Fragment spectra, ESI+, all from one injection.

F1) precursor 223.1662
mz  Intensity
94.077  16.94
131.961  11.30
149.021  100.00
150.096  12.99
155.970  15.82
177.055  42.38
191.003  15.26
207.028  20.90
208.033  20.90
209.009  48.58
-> Ion formula probably C12H24NaO2+. Another ion of the same compound would help confirm this. Much of the strong signal is not assigned to this ion. Retention time: 5.1 min.

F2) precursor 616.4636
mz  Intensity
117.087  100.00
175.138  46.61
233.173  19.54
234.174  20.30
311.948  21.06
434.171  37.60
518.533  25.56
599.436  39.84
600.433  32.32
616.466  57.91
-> Ion formula probably C30H66NO11+. Another ion of the same compound would help confirm this. Much of the strong signal is not assigned to this ion. Retention time: 5.8 min.

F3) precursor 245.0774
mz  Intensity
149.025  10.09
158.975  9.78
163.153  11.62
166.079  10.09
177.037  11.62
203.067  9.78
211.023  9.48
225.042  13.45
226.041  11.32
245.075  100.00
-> Ion formula probably C12H14NaO4+. This scan alone may not settle the call. Retention time: 5.1 min.

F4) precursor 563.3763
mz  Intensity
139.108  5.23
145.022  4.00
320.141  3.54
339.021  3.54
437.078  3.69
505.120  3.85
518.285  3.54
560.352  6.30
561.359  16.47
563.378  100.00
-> Ion formula probably C27H56NaO10+. Another ion of the same compound would help confirm this. Retention time: 5.4 min.

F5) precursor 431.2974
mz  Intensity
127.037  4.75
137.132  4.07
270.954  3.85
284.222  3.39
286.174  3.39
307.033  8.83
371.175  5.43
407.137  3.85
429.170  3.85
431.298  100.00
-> Ion formula probably C21H44NaO7+. Another ion of the same compound would help confirm this. Retention time: 5.9 min.

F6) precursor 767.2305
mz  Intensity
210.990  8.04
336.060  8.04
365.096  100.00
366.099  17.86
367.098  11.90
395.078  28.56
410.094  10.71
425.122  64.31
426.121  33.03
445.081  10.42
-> Ion formula probably C40H40NaO14+. Retention time: 5.3 min.

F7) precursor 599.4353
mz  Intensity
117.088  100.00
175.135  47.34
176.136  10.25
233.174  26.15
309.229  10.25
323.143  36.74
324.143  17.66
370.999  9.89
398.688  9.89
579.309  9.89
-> The ion is C30H63O11+. Much of the strong signal is not assigned to this ion. Retention time: 5.8 min.

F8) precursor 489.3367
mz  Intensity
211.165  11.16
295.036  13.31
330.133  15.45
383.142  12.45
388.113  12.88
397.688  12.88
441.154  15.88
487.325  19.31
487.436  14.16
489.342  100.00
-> Ion formula probably C24H50NaO8+. Another ion of the same compound would help confirm this. Retention time: 6.5 min.

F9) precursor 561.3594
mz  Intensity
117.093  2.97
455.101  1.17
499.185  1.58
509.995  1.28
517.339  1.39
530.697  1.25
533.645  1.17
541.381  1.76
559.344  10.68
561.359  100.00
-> Ion formula probably C27H54NaO10+. Another ion of the same compound would help confirm this. Retention time: 5.5 min.

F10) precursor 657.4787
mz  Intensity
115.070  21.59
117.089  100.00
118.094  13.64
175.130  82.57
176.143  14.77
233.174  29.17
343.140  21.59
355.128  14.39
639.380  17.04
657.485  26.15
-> Likely PPG (11), CC(O)COC(C)COC(C)COC(C)COC(C)COC(C)COC(C)COC(C)COC(C)COC(C)COC(C)CO (C33H68O12, [M+H]+). Retention time: 6.3 min.

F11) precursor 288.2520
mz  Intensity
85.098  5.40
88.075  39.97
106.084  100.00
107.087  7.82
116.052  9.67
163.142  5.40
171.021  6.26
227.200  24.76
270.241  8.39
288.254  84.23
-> The ion is C16H34NO3+. This scan alone may not settle the call. Retention time: 6.2 min.

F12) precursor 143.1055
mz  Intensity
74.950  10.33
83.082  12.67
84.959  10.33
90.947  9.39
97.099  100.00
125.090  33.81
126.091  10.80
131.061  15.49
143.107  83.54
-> The ion is C8H15O2+. This scan alone may not settle the call. Retention time: 5.0 min.

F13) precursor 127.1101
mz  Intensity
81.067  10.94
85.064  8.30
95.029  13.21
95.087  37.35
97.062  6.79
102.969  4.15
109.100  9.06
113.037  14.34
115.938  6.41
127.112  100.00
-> Precursor loses H2O to 109.100, C3H6 to 85.064, C2H6O to 81.067. Retention time: 6.2 min.

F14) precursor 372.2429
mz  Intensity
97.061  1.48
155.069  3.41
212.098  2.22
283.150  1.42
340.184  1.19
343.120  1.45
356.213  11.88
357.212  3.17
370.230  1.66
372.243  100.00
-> The ion is C25H30N3+. Retention time: 6.4 min.

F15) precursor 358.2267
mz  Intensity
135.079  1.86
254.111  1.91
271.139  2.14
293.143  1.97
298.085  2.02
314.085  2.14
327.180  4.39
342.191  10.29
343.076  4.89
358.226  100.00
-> Ion formula probably C24H28N3+. Retention time: 5.9 min.

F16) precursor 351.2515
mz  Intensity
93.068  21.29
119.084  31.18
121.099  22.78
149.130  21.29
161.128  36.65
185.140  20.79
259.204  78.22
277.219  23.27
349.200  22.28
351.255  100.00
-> Ion formula probably C21H35O4+. Much of the strong signal is not assigned to this ion. Retention time: 6.2 min.

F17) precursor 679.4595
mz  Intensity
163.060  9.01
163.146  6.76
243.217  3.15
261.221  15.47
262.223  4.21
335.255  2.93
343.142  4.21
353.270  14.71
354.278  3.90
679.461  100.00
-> Likely PPG (11), CC(O)COC(C)COC(C)COC(C)COC(C)COC(C)COC(C)COC(C)COC(C)COC(C)COC(C)CO (C33H68O12, [M+Na]+). Another ion of the same compound would help confirm this. Retention time: 6.4 min.
Peak assignments: 163.060 = C6H11O5+; 261.221 = C18H29O+; 353.270 = C21H37O4+; 679.461 = C33H68NaO12+ (precursor)

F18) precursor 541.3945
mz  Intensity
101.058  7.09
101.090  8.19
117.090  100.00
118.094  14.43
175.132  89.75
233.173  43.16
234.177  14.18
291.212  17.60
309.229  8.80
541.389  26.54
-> Likely PPG (9), CC(O)COC(C)COC(C)COC(C)COC(C)COC(C)COC(C)COC(C)COC(C)CO (C27H56O10, [M+H]+). This scan alone may not settle the call. Retention time: 5.4 min.
Possible structures for C27H56O10 [M+H]+ (probability): 0.79 PPG (9), CC(O)COC(C)COC(C)COC(C)COC(C)COC(C)COC(C)COC(C)COC(C)CO; 0.21 none of these
Peak assignments: 101.058 = C5H9O2+; 117.090 = C6H13O2+; 175.132 = C9H19O3+; 233.173 = C12H25O4+; 291.212 = C22H27+; 541.389 = C27H57O10+ (precursor)

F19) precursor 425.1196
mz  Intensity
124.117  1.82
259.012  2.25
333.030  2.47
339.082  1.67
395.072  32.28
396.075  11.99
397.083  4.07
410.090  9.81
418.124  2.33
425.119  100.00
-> Ion C21H22NaO8+, likely [M+Na]+ of C21H22O8; structure open. This scan alone may not settle the call. Retention time: 5.3 min.
Peak assignments: 339.082 = C17H16NaO6+ (C4H6O2 lost); 395.072 = C19H16NaO8+ (C2H6 lost); 425.119 = C21H22NaO8+ (precursor)

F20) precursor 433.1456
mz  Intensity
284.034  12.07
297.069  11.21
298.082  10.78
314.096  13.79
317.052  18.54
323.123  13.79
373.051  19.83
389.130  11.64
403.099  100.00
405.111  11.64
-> Precursor loses C2H4 to 405.111. Retention time: 5.5 min.

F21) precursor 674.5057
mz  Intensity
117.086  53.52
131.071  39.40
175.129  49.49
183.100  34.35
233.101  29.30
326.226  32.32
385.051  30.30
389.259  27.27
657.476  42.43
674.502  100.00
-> Ion formula probably C33H72NO12+. Another ion of the same compound would help confirm this. Retention time: 6.3 min.

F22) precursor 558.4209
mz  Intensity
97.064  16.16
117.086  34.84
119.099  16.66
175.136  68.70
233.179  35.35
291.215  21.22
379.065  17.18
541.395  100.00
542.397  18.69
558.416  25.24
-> Ion formula probably C27H60NO10+. Another ion of the same compound would help confirm this. Retention time: 5.4 min.

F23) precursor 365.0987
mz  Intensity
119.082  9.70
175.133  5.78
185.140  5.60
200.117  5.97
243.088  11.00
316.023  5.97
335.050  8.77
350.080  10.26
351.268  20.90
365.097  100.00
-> Ion formula probably C19H18NaO6+. Retention time: 5.3 min.

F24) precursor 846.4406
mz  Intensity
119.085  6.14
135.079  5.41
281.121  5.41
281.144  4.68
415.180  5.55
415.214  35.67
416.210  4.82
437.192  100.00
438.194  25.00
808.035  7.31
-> Likely Dimethyldibenzylidene sorbitol, Cc1ccc(C2OC3COC(c4ccc(C)c(C)c4)OC3C(C(O)CO)O2)cc1C or a close isomer (C24H30O6, [2M+NH4]+). Another ion of the same compound would help confirm this. Retention time: 6.2 min.
Peak assignments: 119.085 = C9H11+; 135.079 = C9H11O+; 281.121 = C11H21O8+; 415.180 = C16H31O12+; 415.214 = C17H35O11+; 416.210 = C16H34NO11+

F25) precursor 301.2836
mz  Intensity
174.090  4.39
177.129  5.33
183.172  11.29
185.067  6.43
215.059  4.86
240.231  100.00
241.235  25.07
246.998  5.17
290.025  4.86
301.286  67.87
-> Ion C17H37N2O2+, likely [M+H]+ of C17H36N2O2; structure open. This scan alone may not settle the call. Retention time: 5.4 min.
Possible structures for C17H36N2O2 [M+H]+ (probability): 0.45 lauramidopropyl dimethylamine oxide, CCCCCCCCCCCC(=O)NCCC[N+](C)(C)[O-]; 0.55 none of these
Peak assignments: 240.231 = C15H30NO+ (C2H7NO lost); 301.286 = C17H37N2O2+ (precursor)

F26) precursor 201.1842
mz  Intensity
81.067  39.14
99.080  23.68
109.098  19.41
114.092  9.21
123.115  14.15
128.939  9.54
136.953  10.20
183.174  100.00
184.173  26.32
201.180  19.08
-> Ion formula probably C12H25O2+. Retention time: 5.1 min.
Possible structures for C12H24O2 [M+H]+ (probability): 0.08 dodec-4-ene-6,7-diol, CCCC=CC(O)C(O)CCCCC; 0.04 3-hydroxydodecan-4-one, CCCCCCCCC(=O)C(O)CC; 0.04 2-hydroxydodecan-3-one, CCCCCCCCCC(=O)C(C)O; 0.84 none of these
Peak assignments: 99.080 = C6H11O+; 123.115 = C9H15+ (C3H10O2 lost); 183.174 = C12H23O+ (H2O lost)

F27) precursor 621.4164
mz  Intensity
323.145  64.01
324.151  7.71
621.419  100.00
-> [M+Na]+ of C30H62O11; best candidate, uncertain: PPG (10), CC(O)COC(C)COC(C)COC(C)COC(C)COC(C)COC(C)COC(C)COC(C)COC(C)CO. Another ion of the same compound would help confirm this. Retention time: 5.8 min.

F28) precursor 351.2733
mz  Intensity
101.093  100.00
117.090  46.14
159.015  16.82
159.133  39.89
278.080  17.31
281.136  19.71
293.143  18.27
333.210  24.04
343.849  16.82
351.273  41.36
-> Ion formula probably C18H39O6+. This scan alone may not settle the call. Much of the strong signal is not assigned to this ion. Retention time: 5.2 min.

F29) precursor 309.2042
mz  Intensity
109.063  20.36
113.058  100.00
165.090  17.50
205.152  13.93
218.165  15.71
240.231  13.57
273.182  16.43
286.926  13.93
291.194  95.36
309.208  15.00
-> The ion is C18H29O4+. This scan alone may not settle the call. Retention time: 5.4 min.
Peak assignments: 113.058 = C6H9O2+; 165.090 = C10H13O2+; 273.182 = C18H25O2+ (2 H2O lost); 291.194 = C18H27O3+ (H2O lost); 309.208 = C18H29O4+ (precursor)

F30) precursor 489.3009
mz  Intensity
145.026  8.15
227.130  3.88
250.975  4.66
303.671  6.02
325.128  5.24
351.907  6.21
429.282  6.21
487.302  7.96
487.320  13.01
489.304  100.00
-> Ion formula probably C23H46NaO9+. Another ion of the same compound would help confirm this. Retention time: 5.5 min.

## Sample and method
Source: Citrus sinensis
MS platform: maXis 4G
Strain: Valencia orange
Material: leaf
Extract: ethanol
Study: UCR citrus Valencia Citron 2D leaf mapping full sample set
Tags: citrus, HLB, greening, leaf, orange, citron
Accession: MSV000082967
